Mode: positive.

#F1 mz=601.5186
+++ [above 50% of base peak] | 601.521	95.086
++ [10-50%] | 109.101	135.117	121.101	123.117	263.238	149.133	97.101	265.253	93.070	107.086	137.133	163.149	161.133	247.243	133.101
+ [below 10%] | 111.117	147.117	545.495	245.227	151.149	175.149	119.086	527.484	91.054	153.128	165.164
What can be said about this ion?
Ion formula probably C39H69O4+. (p = 0.85). It comes off at 27.8 min.

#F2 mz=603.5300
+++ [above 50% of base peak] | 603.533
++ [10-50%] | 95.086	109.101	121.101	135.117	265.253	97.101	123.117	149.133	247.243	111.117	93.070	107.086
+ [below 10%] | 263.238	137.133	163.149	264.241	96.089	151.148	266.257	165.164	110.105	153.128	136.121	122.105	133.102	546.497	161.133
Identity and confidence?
Tentative formulas, best first: C34H71N2O6+ (score 0.66, explains 90%). If C34H71N2O6+: fragments: 265.253 C18H33O+, 135.117 C10H15+, 121.101 C9H13+, 109.101 C8H13+, 97.101 C7H13+, 95.086 C7H11+. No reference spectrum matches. It comes off at 27.8 min.

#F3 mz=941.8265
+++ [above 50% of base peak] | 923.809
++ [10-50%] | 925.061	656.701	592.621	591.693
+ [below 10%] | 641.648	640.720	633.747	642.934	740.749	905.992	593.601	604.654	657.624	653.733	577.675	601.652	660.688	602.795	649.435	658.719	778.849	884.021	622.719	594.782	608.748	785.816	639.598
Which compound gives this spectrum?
Ion formula probably C59H109N2O6+. This ion alone may not settle the call. It comes off at 27.8 min.

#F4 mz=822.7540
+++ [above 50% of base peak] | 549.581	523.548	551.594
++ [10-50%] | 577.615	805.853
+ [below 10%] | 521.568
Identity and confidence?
The ion is C51H100NO6+. This scan alone may not settle the call. It comes off at 27.8 min.

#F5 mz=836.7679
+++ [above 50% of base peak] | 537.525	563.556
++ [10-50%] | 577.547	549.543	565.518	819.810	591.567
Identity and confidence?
Ion formula probably C52H102NO6+. This scan alone may not settle the call. (p = 0.70). It comes off at 27.9 min.

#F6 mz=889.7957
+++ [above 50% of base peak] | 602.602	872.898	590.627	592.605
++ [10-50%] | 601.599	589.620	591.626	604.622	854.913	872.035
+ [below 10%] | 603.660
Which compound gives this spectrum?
Ion formula probably C55H105N2O6+. This ion alone may not settle the call. It comes off at 27.9 min.

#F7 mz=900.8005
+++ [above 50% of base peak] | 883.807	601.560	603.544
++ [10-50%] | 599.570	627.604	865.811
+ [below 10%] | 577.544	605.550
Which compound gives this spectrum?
Ion formula probably C57H106NO6+. It comes off at 27.9 min.

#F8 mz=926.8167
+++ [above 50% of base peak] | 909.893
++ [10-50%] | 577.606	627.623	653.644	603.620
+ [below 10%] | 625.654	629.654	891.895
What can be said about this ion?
Ion formula probably C59H108NO6+. Some main peaks are unassigned, so the spectrum may be mixed. It comes off at 28.0 min.

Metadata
Mass spectrometer: LTQ Velos ETD
Method: LC-MS/MS lipidomics positive mode
Run type: pooled QC
Dataset: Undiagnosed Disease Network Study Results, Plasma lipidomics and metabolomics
